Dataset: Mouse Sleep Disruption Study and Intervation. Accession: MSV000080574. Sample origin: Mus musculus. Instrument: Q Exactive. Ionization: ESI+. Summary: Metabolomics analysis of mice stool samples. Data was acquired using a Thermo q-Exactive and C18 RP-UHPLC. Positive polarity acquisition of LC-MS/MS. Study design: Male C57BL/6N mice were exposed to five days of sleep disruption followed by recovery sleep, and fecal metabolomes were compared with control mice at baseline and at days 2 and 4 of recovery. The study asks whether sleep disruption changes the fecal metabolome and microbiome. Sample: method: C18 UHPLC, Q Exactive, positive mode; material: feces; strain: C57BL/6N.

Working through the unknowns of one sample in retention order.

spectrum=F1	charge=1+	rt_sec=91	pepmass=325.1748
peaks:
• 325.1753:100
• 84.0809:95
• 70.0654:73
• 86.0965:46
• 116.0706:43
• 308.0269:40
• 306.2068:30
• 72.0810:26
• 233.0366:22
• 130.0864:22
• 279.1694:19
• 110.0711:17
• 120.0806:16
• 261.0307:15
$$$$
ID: Best ion formula, uncertain: C16H25N2O5+. This ion alone may not settle the call. (p = 0.61).
Annotated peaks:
m/z 70.0654 C4H8N+
m/z 72.0810 C4H10N+
m/z 84.0809 C5H10N+
m/z 86.0965 C5H12N+
m/z 116.0706 C5H10NO2+
m/z 120.0806 C8H10N+
m/z 279.1694 C15H23N2O3+
m/z 325.1753 C16H25N2O5+ precursor

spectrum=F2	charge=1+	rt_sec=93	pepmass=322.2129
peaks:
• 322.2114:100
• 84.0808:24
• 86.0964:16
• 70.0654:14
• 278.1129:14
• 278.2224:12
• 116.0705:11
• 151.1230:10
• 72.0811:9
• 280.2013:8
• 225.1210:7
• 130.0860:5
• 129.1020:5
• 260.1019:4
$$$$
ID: Ion C17H28N3O3+, likely [M+H]+ of C17H27N3O3; structure open. (p = 0.73).
Annotated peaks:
m/z 70.0654 C4H8N+
m/z 72.0811 C4H10N+
m/z 84.0808 C5H10N+
m/z 86.0964 C5H12N+
m/z 116.0705 C5H10NO2+
m/z 129.1020 C6H13N2O+
m/z 151.1230 C9H15N2+
m/z 278.2224 C16H28N3O+
m/z 280.2013 C15H26N3O2+
m/z 322.2114 C17H28N3O3+ precursor

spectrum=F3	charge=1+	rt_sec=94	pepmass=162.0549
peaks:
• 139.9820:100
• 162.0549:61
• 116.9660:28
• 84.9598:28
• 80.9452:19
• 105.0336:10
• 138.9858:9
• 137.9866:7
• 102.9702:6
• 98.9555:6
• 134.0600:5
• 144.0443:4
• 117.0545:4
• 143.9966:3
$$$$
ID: Likely magnesium adduct ion: MgC3H12N3OS+. (p = 0.56)

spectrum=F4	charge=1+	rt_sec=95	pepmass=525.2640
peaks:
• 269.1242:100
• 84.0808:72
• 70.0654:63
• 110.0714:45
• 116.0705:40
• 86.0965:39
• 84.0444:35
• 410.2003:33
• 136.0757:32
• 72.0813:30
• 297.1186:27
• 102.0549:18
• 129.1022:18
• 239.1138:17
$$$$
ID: Fragments with one fitting formula: 116.0705 C5H10NO2+, 102.0549 C4H8NO2+, 86.0965 C5H12N+, 84.0808 C5H10N+, 84.0444 C4H6NO+, 72.0813 C4H10N+, 70.0654 C4H8N+. Commonly read as 86.0965 (leucine or isoleucine immonium), 84.0808 (lysine or pipecolate immonium), 84.0444 (glutamate or glutamine fragment), though other structures fit. Candidate ion formulas, none certain: C22H41N2O12+ (score 0.17, explains 100%).

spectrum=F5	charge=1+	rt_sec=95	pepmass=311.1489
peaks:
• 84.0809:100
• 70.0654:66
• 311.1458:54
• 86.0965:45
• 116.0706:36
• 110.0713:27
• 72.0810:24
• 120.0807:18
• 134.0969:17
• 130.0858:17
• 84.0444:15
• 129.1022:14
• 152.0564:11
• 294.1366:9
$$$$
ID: Fragments with one fitting formula: 134.0969 C9H12N+, 120.0807 C8H10N+, 116.0706 C5H10NO2+, 86.0965 C5H12N+, 84.0809 C5H10N+, 84.0444 C4H6NO+, 72.0810 C4H10N+, 70.0654 C4H8N+. Commonly read as 120.0807 (phenylalanine immonium), 86.0965 (leucine or isoleucine immonium), 84.0809 (lysine or pipecolate immonium), though other structures fit. Candidate ion formulas, none certain: C17H19N4O2+ (score 0.09, explains 90%).

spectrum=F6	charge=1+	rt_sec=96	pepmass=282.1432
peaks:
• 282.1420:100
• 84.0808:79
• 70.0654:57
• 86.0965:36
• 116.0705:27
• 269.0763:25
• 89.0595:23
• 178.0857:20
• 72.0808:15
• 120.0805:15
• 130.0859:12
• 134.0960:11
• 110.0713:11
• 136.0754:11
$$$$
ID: Candidate ion formulas, none certain: C13H20N3O4+ (score 0.60, explains 91%). The first would be C13H19N3O4 as [M+H]+. Under C13H20N3O4+: assigned ions: 178.0857 C10H12NO2+, 136.0754 C8H10NO+, 134.0960 C9H12N+, 120.0805 C8H10N+, 116.0705 C5H10NO2+, 110.0713 C5H8N3+, 89.0595 C4H9O2+, 86.0965 C5H12N+, 84.0808 C5H10N+, 72.0808 C4H10N+, 70.0654 C4H8N+.

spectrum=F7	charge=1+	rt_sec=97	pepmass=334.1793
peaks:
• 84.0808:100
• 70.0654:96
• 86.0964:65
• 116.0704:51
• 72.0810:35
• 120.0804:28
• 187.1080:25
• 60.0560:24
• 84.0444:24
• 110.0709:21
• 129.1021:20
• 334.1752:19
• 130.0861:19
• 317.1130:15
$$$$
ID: Ion C14H28N3O4S+, likely [M+H]+ of C14H27N3O4S; structure open. This scan alone may not settle the call. (p = 0.86).
Chance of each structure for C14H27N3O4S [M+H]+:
Ala-Ile-Met, CCC(C)C(NC(=O)C(C)N)C(=O)NC(CCSC)C(=O)O (0.26)
Ala-Leu-Met, CSCCC(NC(=O)C(CC(C)C)NC(=O)C(C)N)C(=O)O (0.07)
not listed (0.67)
Annotated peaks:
m/z 70.0654 C4H8N+
m/z 72.0810 C4H10N+
m/z 84.0444 C4H6NO+
m/z 84.0808 C5H10N+
m/z 86.0964 C5H12N+
m/z 110.0709 C5H8N3+
m/z 116.0704 C5H10NO2+
m/z 120.0804 C8H10N+
m/z 129.1021 C6H13N2O+
m/z 187.1080 C8H15N2O3+
m/z 334.1752 C14H28N3O4S+ precursor

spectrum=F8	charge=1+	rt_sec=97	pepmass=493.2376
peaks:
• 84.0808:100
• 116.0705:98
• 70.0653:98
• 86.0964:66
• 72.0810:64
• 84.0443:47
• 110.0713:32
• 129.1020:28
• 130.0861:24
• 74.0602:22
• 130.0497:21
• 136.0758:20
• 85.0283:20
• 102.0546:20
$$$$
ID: Ion C20H34N6NaO7+, likely [M+Na]+ of C20H34N6O7; structure open. This scan alone may not settle the call. (p = 0.82).
Annotated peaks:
m/z 70.0653 C4H8N+
m/z 72.0810 C4H10N+
m/z 74.0602 C3H8NO+
m/z 84.0443 C4H6NO+
m/z 84.0808 C5H10N+
m/z 85.0283 C4H5O2+
m/z 86.0964 C5H12N+
m/z 102.0546 C4H8NO2+
m/z 110.0713 C5H8N3+
m/z 116.0705 C5H10NO2+
m/z 129.1020 C6H13N2O+
m/z 130.0497 C5H8NO3+
m/z 136.0758 C8H10NO+
